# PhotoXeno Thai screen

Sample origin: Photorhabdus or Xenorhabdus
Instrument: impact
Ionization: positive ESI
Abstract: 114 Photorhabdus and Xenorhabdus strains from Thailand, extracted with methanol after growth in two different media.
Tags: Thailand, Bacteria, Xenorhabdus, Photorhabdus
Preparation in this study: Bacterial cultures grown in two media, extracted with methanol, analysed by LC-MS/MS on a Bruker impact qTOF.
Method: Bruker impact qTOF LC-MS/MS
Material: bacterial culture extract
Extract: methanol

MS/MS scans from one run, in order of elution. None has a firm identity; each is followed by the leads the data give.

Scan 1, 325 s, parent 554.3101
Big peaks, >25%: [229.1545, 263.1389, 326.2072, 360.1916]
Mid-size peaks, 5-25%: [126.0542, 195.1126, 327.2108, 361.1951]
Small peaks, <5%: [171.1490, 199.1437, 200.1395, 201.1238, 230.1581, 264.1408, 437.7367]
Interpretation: Likely formula C26H43N5O8 ([M+H]+, ion C26H44N5O8+). Likely class: Polypeptides. A better scan would help confirm this. Estimated probability 0.84.
Chance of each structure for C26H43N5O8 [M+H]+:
0.07 CCC(C)C(NC(=O)C1CCCN1C(=O)C1CCCN1C(=O)C(NC(=O)C(N)CC(=O)O)C(C)CC)C(=O)O (in silico)
0.03 CCC(C)C(NC(=O)C(N)CC(=O)O)C(=O)N1CCCC1C(=O)N1CCCC1C(=O)NC(CC(C)C)C(=O)O (in silico)
0.90 none of these
Peaks:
195.1126: C10H15N2O2+
171.1490: C9H19N2O+
126.0542: C6H8NO2+

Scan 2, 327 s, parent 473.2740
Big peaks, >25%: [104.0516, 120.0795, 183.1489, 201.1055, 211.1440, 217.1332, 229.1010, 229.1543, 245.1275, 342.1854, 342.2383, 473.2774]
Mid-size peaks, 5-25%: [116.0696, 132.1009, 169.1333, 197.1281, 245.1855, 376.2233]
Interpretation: Likely formula C25H36N4O5 ([M+H]+, ion C25H37N4O5+). A better scan would help confirm this. Estimated probability 0.91.
Chance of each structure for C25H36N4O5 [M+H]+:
0.17 CCC(C)C(NC(=O)C1CCCN1C(=O)C(Cc1ccccc1)NC(=O)C1CCCN1)C(=O)O (in silico)
0.03 CC(C)CC(NC(=O)C1CCCN1C(=O)C(Cc1ccccc1)NC(=O)C1CCCN1)C(=O)O (in silico)
0.80 none of these
Peaks:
473.2774: C25H37N4O5+ precursor
376.2233: C20H30N3O4+ (C5H7NO lost)
342.1854: C24H24NO+
245.1855: C12H25N2O3+
245.1275: C14H17N2O2+
229.1010: C18H13+
217.1332: C13H17N2O+
211.1440: C11H19N2O2+
169.1333: C9H17N2O+
132.1009: C6H14NO2+
116.0696: C5H10NO2+

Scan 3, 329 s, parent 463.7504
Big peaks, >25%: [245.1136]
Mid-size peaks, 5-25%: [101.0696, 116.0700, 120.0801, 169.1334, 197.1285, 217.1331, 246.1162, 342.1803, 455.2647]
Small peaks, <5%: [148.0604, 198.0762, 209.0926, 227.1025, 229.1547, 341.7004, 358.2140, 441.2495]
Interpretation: Fragments with one fitting formula: 116.0700 C5H10NO2+, 101.0696 C4H9N2O+.

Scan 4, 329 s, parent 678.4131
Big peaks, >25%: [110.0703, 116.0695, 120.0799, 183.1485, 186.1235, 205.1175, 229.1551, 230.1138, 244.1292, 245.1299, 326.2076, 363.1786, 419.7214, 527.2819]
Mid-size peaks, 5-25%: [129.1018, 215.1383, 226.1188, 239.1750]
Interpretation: Fragments with one fitting formula: 116.0695 C5H10NO2+.

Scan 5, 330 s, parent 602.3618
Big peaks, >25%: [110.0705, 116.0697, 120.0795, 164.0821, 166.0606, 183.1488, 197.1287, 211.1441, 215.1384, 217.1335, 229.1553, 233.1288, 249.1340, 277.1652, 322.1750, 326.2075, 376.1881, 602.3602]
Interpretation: Fragments with one fitting formula: 116.0697 C5H10NO2+.

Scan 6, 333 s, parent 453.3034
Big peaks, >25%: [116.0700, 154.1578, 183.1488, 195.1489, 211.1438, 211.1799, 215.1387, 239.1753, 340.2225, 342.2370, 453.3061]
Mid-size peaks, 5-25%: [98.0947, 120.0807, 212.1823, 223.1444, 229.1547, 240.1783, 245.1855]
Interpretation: Likely formula C23H40N4O5 ([M+H]+, ion C23H41N4O5+). Estimated probability 0.73.
Peaks:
453.3061: C23H41N4O5+ precursor
245.1855: C12H25N2O3+
215.1387: C10H19N2O3+
211.1799: C12H23N2O+
211.1438: C11H19N2O2+
195.1489: C11H19N2O+
154.1578: C10H20N+
116.0700: C5H10NO2+
98.0947: C6H12N+

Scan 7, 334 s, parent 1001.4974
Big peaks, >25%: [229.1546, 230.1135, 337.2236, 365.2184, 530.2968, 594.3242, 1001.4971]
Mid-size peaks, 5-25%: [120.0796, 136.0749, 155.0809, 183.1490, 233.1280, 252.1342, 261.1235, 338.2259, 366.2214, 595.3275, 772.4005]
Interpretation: Tentatively CCC(C)C(NC(=O)C1CCCN1C(=O)CNC(=O)C1CCCN1C(=O)C(Cc1ccccc1)NC(=O)C1CCCN1C(=O)C(N)Cc1ccc(O)cc1)C(=O)N1CCCC1C(=O)NC(CC(N)=O)C(=O)O or a related isomer (C50H68N10O12, [M+H]+). Estimated probability 0.51.
Chance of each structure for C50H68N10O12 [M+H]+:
0.38 CCC(C)C(NC(=O)C1CCCN1C(=O)CNC(=O)C1CCCN1C(=O)C(Cc1ccccc1)NC(=O)C1CCCN1C(=O)C(N)Cc1ccc(O)cc1)C(=O)N1CCCC1C(=O)NC(CC(N)=O)C(=O)O
0.62 none of these
Peaks:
1001.4971: C50H69N10O12+ precursor
233.1280: C13H17N2O2+
155.0809: C7H11N2O2+
136.0749: C8H10NO+

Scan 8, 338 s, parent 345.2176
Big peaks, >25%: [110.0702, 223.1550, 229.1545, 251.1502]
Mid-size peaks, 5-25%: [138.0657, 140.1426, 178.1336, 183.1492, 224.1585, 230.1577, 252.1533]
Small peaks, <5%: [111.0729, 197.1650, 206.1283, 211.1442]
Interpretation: Reads as magnesium adduct ion (MgC13H34N2O5Na+). Estimated probability 0.51.

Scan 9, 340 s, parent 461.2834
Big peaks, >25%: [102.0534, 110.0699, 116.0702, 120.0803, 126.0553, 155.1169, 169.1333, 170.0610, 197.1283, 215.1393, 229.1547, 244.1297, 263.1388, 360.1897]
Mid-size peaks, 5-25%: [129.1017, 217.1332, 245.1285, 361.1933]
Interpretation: Fragments with one fitting formula: 116.0702 C5H10NO2+, 102.0534 C4H8NO2+.

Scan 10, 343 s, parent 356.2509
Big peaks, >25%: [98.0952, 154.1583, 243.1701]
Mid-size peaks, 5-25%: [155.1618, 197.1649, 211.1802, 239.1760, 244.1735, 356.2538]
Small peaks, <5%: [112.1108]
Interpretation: Likely formula C18H33N3O4 ([M+H]+, ion C18H34N3O4+). Likely class: Carboxylic acids and derivatives. A better scan would help confirm this. Estimated probability 0.71.
Peaks:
356.2538: C18H34N3O4+ precursor
239.1760: C13H23N2O2+
211.1802: C12H23N2O+
197.1649: C11H21N2O+
154.1583: C10H20N+
98.0952: C6H12N+

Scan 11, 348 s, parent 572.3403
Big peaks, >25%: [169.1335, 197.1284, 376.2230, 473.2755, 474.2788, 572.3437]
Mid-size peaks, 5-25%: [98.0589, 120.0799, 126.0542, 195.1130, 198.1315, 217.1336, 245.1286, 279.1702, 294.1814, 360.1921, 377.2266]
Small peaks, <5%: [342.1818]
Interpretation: Tentatively CC(C)CC(NC(=O)C(Cc1ccccc1)NC(=O)C1CCCN1C(=O)C1CCCN1C(=O)C(N)C(C)C)C(=O)O or a related isomer (C30H45N5O6, [M+H]+). Likely class: Polypeptides. Estimated probability 0.56.
Chance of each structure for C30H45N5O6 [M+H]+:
0.56 CC(C)CC(NC(=O)C(Cc1ccccc1)NC(=O)C1CCCN1C(=O)C1CCCN1C(=O)C(N)C(C)C)C(=O)O
0.05 CCC(C)C(NC(=O)C(Cc1ccccc1)NC(=O)C1CCCN1C(=O)C1CCCN1C(=O)C(N)C(C)C)C(=O)O (in silico)
0.39 none of these
Peaks:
572.3437: C30H46N5O6+ precursor
473.2755: C25H37N4O5+ (C5H9NO lost)
360.1921: C19H26N3O4+
342.1818: C19H24N3O3+
217.1336: C13H17N2O+
195.1130: C10H15N2O2+
169.1335: C9H17N2O+
126.0542: C6H8NO2+
98.0589: C5H8NO+

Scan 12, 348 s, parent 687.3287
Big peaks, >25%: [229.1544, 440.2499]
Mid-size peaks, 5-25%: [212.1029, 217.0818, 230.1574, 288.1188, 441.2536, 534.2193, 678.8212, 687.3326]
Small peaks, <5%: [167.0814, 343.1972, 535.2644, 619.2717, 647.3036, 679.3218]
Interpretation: Unassigned.

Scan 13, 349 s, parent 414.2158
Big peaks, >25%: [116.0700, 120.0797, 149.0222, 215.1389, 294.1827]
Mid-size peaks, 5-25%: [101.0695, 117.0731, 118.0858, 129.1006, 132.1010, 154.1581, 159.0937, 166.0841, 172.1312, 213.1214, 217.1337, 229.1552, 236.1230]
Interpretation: Fragments with one fitting formula: 154.1581 C10H20N+, 118.0858 C5H12NO2+, 116.0700 C5H10NO2+, 101.0695 C4H9N2O+.

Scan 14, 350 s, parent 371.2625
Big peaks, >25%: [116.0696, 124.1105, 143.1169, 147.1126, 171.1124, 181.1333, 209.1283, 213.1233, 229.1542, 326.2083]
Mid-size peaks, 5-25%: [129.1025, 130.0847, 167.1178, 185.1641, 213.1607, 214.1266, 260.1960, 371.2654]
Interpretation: Ion formula probably C23H35N2O2+. A better scan would help confirm this. Estimated probability 0.63.
Peaks:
371.2654: C23H35N2O2+ precursor
326.2083: C21H28NO2+ (C2H7N lost)
209.1283: C11H17N2O2+
185.1641: C10H21N2O+
181.1333: C10H17N2O+
171.1124: C8H15N2O2+
167.1178: C9H15N2O+
147.1126: C6H15N2O2+
143.1169: C7H15N2O+
130.0847: C6H12NO2+
124.1105: C8H14N+
116.0696: C5H10NO2+

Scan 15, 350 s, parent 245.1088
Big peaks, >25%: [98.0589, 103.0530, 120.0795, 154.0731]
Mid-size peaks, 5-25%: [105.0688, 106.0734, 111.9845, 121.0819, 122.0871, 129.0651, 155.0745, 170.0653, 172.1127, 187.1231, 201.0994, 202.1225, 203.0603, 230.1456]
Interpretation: Neutral losses: C3H6 to 203.0603.

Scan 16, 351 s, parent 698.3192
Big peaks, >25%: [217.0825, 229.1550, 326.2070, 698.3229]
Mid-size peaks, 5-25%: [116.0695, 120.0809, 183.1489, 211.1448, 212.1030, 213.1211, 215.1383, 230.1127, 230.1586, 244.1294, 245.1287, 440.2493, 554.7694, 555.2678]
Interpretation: Fragments with one fitting formula: 116.0695 C5H10NO2+.

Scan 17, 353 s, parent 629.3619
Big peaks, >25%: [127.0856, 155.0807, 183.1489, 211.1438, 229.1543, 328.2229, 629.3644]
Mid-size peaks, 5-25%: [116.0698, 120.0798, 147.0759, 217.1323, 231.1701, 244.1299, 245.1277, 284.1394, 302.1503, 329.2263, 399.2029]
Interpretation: Tentatively CCC(C)C(NC(=O)C1CCCN1C(=O)C(Cc1ccccc1)NC(=O)C1CCCN1C(=O)CN)C(=O)NC(C(=O)O)C(C)C or a related isomer (C32H48N6O7, [M+H]+). Likely class: Polypeptides. Estimated probability 0.52.
Chance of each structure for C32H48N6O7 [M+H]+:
0.42 CCC(C)C(NC(=O)C1CCCN1C(=O)C(Cc1ccccc1)NC(=O)C1CCCN1C(=O)CN)C(=O)NC(C(=O)O)C(C)C
0.07 CC(C)CC(NC(=O)C1CCCN1C(=O)C(Cc1ccccc1)NC(=O)C1CCCN1C(=O)CN)C(=O)NC(C(=O)O)C(C)C (in silico)
0.51 none of these
Peaks:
629.3644: C32H49N6O7+ precursor
399.2029: C21H27N4O4+
245.1277: C14H17N2O2+
231.1701: C11H23N2O3+
217.1323: C13H17N2O+
211.1438: C11H19N2O2+
155.0807: C7H11N2O2+
147.0759: C5H11N2O3+
127.0856: C6H11N2O+
116.0698: C5H10NO2+

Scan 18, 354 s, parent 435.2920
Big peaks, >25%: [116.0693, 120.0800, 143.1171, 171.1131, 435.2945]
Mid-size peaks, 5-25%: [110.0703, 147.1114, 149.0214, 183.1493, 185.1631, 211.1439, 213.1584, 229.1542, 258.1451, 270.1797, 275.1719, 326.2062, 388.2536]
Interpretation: Fragments with one fitting formula: 116.0693 C5H10NO2+.

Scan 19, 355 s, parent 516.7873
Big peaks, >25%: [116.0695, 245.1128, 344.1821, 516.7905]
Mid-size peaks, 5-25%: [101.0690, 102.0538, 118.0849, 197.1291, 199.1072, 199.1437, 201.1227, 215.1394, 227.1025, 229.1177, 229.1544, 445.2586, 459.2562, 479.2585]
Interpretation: Fragments with one fitting formula: 118.0849 C5H12NO2+, 116.0695 C5H10NO2+, 102.0538 C4H8NO2+, 101.0690 C4H9N2O+.

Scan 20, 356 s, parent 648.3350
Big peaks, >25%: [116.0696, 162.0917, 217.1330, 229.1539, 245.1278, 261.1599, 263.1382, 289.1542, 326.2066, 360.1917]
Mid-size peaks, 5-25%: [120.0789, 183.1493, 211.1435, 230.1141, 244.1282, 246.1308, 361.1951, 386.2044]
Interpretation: Likely formula C35H45N5O7 ([M+H]+, ion C35H46N5O7+). Estimated probability 0.77.
Peaks:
263.1382: C14H19N2O3+
245.1278: C14H17N2O2+
217.1330: C13H17N2O+
211.1435: C11H19N2O2+
162.0917: C10H12NO+
116.0696: C5H10NO2+

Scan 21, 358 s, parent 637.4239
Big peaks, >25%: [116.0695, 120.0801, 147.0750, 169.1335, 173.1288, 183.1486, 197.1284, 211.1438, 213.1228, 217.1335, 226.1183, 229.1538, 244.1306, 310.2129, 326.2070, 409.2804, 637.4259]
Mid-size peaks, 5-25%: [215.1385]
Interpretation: Likely formula C32H56N6O7 ([M+H]+, ion C32H57N6O7+). A better scan would help confirm this. Estimated probability 0.77.
Peaks:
637.4259: C32H57N6O7+ precursor
409.2804: C21H37N4O4+
226.1183: C10H16N3O3+
217.1335: C13H17N2O+
215.1385: C10H19N2O3+
213.1228: C10H17N2O3+
211.1438: C11H19N2O2+
173.1288: C8H17N2O2+
169.1335: C9H17N2O+
147.0750: C5H11N2O3+
116.0695: C5H10NO2+

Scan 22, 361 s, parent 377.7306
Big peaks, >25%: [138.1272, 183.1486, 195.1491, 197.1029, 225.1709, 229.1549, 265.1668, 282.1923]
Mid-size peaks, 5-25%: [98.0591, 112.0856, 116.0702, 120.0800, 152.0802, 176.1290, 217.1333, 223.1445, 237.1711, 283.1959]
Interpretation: Fragments with one fitting formula: 116.0702 C5H10NO2+.

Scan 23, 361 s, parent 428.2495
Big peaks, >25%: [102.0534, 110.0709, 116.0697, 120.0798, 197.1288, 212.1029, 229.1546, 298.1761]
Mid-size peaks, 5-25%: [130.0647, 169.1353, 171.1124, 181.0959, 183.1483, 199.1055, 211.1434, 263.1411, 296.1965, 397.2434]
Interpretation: Fragments with one fitting formula: 116.0697 C5H10NO2+, 102.0534 C4H8NO2+.

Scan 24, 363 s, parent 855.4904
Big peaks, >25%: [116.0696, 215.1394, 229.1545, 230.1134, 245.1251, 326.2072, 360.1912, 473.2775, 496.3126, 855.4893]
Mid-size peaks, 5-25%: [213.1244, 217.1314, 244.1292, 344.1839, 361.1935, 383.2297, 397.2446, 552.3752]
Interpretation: Tentatively CC(C)C(NC(=O)C(NC(=O)C1CCCN1C(=O)C(N)C(C)O)C(C)C)C(=O)NC(C(=O)N1CCCC1C(=O)N1CCCC1C(=O)NC(Cc1ccccc1)C(=O)O)C(C)C or a related isomer (C43H66N8O10, [M+H]+). Likely class: Polypeptides. A better scan would help confirm this. Estimated probability 0.57.
Chance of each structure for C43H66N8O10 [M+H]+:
0.57 CC(C)C(NC(=O)C(NC(=O)C1CCCN1C(=O)C(N)C(C)O)C(C)C)C(=O)NC(C(=O)N1CCCC1C(=O)N1CCCC1C(=O)NC(Cc1ccccc1)C(=O)O)C(C)C
0.43 none of these
Peaks:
855.4893: C43H67N8O10+ precursor
217.1314: C13H17N2O+
116.0696: C5H10NO2+

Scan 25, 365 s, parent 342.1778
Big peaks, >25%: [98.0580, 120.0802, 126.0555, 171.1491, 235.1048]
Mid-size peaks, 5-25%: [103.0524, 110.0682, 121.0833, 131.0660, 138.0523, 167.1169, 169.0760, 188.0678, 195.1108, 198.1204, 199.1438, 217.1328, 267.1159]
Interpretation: [M+H]+ of C19H23N3O3; best candidate, uncertain: Coluracetam, Cc1oc2nc3c(c(NC(=O)CN4CCCC4=O)c2c1C)CCCC3. Estimated probability 0.61.
Peaks:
235.1048: C12H15N2O3+
217.1328: C13H17N2O+
199.1438: C10H19N2O2+
198.1204: C9H16N3O2+
195.1108: C10H15N2O2+
188.0678: C11H10NO2+
171.1491: C9H19N2O+
169.0760: C11H9N2+
167.1169: C9H15N2O+
138.0523: C7H8NO2+
126.0555: C6H8NO2+
103.0524: C8H7+
98.0580: C5H8NO+
